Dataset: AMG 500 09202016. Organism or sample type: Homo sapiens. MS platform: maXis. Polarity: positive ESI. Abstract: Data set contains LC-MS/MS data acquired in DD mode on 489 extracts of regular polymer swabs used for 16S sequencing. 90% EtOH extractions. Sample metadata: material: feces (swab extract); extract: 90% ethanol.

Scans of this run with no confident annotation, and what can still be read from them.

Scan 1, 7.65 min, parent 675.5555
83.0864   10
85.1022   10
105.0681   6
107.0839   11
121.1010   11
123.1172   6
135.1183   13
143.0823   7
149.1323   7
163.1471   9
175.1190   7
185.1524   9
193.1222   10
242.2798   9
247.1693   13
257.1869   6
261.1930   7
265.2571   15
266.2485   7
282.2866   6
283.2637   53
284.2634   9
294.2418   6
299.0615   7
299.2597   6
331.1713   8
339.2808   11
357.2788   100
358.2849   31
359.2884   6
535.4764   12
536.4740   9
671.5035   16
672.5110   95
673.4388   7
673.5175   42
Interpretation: The ion is C42H75O6+.

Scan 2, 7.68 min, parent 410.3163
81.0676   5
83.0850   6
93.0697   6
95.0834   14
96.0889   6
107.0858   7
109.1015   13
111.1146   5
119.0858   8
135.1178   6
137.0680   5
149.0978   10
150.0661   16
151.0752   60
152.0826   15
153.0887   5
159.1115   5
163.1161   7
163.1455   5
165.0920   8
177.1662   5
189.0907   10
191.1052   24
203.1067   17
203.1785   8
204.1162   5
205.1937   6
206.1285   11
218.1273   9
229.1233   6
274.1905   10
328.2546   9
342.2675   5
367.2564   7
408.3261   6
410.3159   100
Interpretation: Small ions: 119.0858 C9H11+, 109.1015 C8H13+, 107.0858 C8H11+, 93.0697 C7H9+, 83.0850 C6H11+. No formula scored well. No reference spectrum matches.

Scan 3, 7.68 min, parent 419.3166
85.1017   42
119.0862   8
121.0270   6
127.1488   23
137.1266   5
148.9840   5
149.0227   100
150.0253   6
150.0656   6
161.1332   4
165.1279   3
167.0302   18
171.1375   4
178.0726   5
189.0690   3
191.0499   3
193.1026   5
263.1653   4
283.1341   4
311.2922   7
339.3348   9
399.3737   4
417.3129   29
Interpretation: Ion formula probably C26H43O4+.
Peak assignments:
- 85.1017: C6H13+
- 119.0862: C9H11+
- 127.1488: C9H19+
- 149.0227: C8H5O3+
- 171.1375: C10H19O2+
Structure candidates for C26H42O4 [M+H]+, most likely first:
- Diisononyl phthalate, CC(C)CCCCCCOC(=O)c1ccccc1C(=O)OCCCCCCC(C)C: 0.26
- something else: 0.74

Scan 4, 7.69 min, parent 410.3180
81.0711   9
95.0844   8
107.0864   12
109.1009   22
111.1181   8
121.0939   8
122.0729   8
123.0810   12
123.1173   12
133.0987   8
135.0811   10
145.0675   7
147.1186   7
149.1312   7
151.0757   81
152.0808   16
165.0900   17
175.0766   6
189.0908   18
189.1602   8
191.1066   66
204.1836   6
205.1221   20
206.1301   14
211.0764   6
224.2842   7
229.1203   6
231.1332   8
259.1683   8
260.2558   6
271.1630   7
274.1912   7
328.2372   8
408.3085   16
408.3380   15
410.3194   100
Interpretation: Small ions: 151.0757 C9H11O2+, 123.1173 C9H15+, 123.0810 C8H11O+, 109.1009 C8H13+. No formula scored well. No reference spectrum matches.

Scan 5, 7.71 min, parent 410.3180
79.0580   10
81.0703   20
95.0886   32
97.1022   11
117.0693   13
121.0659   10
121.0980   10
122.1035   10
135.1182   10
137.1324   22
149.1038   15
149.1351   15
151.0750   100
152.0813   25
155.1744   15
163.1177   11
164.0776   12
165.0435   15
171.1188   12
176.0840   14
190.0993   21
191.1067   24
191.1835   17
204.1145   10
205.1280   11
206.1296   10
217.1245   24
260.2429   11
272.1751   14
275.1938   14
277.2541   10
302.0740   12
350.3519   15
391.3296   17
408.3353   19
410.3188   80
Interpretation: Small ions: 137.1324 C10H17+, 117.0693 C9H9+, 81.0703 C6H9+. No formula scored well. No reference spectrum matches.

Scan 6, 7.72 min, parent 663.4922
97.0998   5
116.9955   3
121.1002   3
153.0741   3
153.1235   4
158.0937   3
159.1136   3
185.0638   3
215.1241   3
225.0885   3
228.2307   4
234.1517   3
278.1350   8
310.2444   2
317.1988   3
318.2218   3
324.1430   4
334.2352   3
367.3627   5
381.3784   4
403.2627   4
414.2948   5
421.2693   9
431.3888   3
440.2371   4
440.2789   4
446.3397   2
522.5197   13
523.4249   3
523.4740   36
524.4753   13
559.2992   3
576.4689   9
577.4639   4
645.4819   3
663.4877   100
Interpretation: Ion C36H68N2NaO7+, likely [M+Na]+ of C36H68N2O7; structure open. Another ion of the same compound would help confirm this.
Peak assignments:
- 121.1002: C9H13+
- 158.0937: C9H13NNa+
- 215.1241: C9H20NaO4+
- 228.2307: C14H30NO+
- 278.1350: C13H21NNaO4+
- 318.2218: C23H28N+
- 324.1430: C16H22NO6+
- 334.2352: C18H33NNaO3+
- 431.3888: C29H51O2+
- 523.4249: C34H55N2O2+
- 523.4740: C33H63O4+
- 645.4819: C36H66N2NaO6+
- 663.4877: precursor

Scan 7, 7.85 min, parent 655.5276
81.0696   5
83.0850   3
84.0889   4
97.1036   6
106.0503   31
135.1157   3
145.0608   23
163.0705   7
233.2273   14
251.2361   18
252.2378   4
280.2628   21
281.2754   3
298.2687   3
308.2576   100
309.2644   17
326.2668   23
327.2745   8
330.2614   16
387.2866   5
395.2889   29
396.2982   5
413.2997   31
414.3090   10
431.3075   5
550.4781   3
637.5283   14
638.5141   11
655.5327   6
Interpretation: Ion C37H71N2O7+, likely [M+H]+ of C37H70N2O7; structure open. Likely class: Carboxylic acids and derivatives.
Peak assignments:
- 81.0696: C6H9+
- 106.0503: C3H8NO3+
- 145.0608: C5H9N2O3+
- 163.0705: C5H11N2O4+
- 251.2361: C17H31O+
- 280.2628: C18H34NO+
- 308.2576: C19H34NO2+
- 326.2668: C19H36NO3+
- 387.2866: C20H39N2O5+
- 395.2889: C22H39N2O4+
- 413.2997: C22H41N2O5+
Structure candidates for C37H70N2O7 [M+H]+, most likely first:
- CC(C)CCCCCCCCCCCC(=O)OC(CCCCCCCCCCCC(C)C)CC(=O)NCC(=O)NC(CO)C(=O)O: 0.30
- NAGlySer 15:0/17:0, CCCCCCCCCCCCCCC(=O)OC(CCCCCCCC)CCCCCCCC(=O)NCC(=O)NC(CO)C(=O)O: 0.13
- something else: 0.57

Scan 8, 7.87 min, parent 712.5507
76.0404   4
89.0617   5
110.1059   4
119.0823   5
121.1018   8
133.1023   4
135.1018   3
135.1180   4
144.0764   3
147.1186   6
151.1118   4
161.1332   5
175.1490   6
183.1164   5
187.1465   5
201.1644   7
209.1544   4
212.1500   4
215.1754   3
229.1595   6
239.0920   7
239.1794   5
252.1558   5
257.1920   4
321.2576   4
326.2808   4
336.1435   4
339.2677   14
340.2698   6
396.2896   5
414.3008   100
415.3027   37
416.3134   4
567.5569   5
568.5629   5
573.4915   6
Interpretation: Ion C44H74NO6+, likely [M+H]+ of C44H73NO6; structure open.
Peak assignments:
- 121.1018: C9H13+
- 151.1118: C10H15O+
- 161.1332: C12H17+
- 183.1164: C14H15+
- 201.1644: C15H21+
- 229.1595: C16H21O+
- 239.0920: C12H15O5+
- 239.1794: C18H23+
- 321.2576: C24H33+
- 339.2677: C24H35O+
- 396.2896: C26H38NO2+
- 414.3008: C26H40NO3+
Structure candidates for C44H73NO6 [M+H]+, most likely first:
- CCCCCC=CCC=CCCCCCCCC(=O)OC1CCC2(C)C(CCC3C2CC(O)C2(C)C(C(C)CCC(=O)NCC(=O)O)CCC32)C1: 0.39
- something else: 0.61

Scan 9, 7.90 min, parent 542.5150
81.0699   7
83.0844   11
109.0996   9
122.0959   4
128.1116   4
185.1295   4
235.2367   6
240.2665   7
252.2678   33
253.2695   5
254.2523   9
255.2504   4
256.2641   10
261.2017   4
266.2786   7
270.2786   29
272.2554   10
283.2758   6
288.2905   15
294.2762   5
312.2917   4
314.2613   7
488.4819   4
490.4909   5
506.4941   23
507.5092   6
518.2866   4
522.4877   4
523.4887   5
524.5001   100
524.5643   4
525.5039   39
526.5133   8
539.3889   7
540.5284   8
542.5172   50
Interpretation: Neutral losses: 2 H2O to 506.4941. Small ions: 81.0699 C6H9+. No formula scored well. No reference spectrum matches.

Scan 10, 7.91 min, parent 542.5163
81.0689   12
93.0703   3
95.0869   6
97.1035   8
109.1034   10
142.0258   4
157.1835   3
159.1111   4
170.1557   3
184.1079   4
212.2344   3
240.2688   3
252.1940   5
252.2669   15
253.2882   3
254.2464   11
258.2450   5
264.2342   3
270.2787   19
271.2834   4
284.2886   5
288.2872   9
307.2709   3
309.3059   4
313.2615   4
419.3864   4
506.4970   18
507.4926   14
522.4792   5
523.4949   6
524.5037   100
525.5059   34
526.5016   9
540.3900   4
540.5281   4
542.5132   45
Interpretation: Tentatively the lipid Cer 33:0;O3 (C33H67NO4, [M+H]+). This scan alone may not settle the call.
Peak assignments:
- 81.0689: C6H9+
- 252.2669: C17H34N+
- 254.2464: C16H32NO+
- 270.2787: C17H36NO+
- 524.5037: C33H66NO3+
- 542.5132: precursor

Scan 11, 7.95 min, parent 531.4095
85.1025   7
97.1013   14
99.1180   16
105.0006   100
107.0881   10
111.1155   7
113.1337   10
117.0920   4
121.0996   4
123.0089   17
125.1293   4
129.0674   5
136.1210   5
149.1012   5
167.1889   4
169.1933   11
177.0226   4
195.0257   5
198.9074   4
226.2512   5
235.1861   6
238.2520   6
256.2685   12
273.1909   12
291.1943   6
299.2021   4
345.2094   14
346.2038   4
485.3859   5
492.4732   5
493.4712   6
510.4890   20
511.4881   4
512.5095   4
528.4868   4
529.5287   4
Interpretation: [M+H]+ of C30H58O5S; probably CCCCCCCCCCCCOC(=O)CCSCCC(=O)OCCCCCCC(O)CCCCC or a near isomer. This scan alone may not settle the call.
Peak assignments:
- 97.1013: C7H13+
- 105.0006: C3H5O2S+
- 291.1943: C18H27O3+
- 299.2021: C17H31O2S+
- 345.2094: C18H33O4S+
Structure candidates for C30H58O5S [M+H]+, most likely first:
- CCCCCCCCCCCCOC(=O)CCSCCC(=O)OCCCCCCC(O)CCCCC: 0.15
- Didodecyl 3,3'-sulphinylbispropionate, CCCCCCCCCCCCOC(=O)CC[S+]([O-])CCC(=O)OCCCCCCCCCCCC: 0.14
- CCCCCCCCCCCCOC(=O)CCSCC(O)C(=O)OCCCCCCCCCCCC: 0.08
- CCCCCCCCCCCCOC(=O)CCSCCC(=O)OCCCCCCCCCCCCO (in silico): 0.03
- CCCCCCCCCCCCOC(=O)CCSCCC(OCCCCCCCCCCCC)=[O+][O-]: 0.03
- something else: 0.57

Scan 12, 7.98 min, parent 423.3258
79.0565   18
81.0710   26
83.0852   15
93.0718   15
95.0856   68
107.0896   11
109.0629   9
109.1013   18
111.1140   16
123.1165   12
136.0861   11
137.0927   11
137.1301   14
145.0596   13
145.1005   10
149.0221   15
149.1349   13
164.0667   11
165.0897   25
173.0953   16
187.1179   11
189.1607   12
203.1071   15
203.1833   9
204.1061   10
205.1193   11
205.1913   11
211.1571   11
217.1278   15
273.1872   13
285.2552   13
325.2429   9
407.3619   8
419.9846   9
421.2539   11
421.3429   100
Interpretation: Ion formula probably C29H43O2+. This scan alone may not settle the call.

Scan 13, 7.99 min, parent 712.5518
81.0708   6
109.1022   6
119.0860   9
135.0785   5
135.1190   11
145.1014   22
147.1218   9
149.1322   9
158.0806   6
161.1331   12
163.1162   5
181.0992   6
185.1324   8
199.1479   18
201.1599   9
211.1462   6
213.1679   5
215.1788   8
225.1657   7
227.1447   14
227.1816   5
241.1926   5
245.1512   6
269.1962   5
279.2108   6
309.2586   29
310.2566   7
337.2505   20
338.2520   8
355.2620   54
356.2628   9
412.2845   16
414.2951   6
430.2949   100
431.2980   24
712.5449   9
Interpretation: Ion C44H74NO6+, likely [M+H]+ of C44H73NO6; structure open.
Peak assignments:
- 119.0860: C9H11+
- 145.1014: C11H13+
- 149.1322: C11H17+
- 158.0806: C7H12NO3+
- 161.1331: C12H17+
- 185.1324: C14H17+
- 199.1479: C15H19+
- 215.1788: C16H23+
- 279.2108: C21H27+
- 309.2586: C23H33+
- 337.2505: C24H33O+
- 355.2620: C24H35O2+
- 412.2845: C26H38NO3+
- 430.2949: C26H40NO4+
- 712.5449: precursor
Structure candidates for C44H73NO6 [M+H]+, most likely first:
- CCCCCCCCC=CCCCCCCCC(=O)OC1CCC2(C)C(CCC3C2CC(=O)C2(C)C(C(C)CCC(=O)NCC(=O)O)CCC32)C1 (in silico): 0.16
- something else: 0.84

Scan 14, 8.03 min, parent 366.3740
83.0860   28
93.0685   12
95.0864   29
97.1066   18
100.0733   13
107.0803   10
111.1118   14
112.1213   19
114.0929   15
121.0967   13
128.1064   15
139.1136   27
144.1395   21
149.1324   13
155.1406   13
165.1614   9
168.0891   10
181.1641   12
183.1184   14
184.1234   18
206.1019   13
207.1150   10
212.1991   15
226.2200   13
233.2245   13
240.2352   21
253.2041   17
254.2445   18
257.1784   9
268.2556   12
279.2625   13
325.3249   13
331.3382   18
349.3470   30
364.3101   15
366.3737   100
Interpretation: The ion is C24H48NO+. This scan alone may not settle the call.

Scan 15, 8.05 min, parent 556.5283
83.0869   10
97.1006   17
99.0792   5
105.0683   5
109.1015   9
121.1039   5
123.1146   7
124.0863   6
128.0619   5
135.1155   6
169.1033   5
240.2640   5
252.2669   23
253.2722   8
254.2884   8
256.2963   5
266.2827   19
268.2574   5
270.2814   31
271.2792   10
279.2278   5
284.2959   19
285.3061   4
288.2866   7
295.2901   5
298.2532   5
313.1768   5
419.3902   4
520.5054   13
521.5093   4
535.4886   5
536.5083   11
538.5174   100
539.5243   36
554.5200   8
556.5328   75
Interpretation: Neutral losses: H2O to 538.5174, 2 H2O to 520.5054. Small ions: 124.0863 C6H10N3+, 109.1015 C8H13+, 97.1006 C7H13+. No formula scored well. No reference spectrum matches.

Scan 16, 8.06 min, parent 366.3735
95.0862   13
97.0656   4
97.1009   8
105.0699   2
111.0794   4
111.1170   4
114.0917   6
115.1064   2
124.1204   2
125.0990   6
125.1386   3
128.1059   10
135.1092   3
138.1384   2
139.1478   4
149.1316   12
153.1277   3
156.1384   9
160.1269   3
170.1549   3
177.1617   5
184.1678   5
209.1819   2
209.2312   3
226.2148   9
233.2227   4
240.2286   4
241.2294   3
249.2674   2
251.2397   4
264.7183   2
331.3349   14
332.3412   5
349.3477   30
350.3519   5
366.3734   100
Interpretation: Probably FA 24:1 amide, C24H47NO, as [M+H]+.
Peak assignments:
- 95.0862: C7H11+
- 97.0656: C6H9O+
- 97.1009: C7H13+
- 105.0699: C8H9+
- 111.0794: C7H11O+
- 111.1170: C8H15+
- 114.0917: C6H12NO+
- 128.1059: C7H14NO+
- 139.1478: C10H19+
- 149.1316: C11H17+
- 153.1277: C10H17O+
- 156.1384: C9H18NO+
- 331.3349: C24H43+
- 349.3477: C24H45O+
- 366.3734: precursor
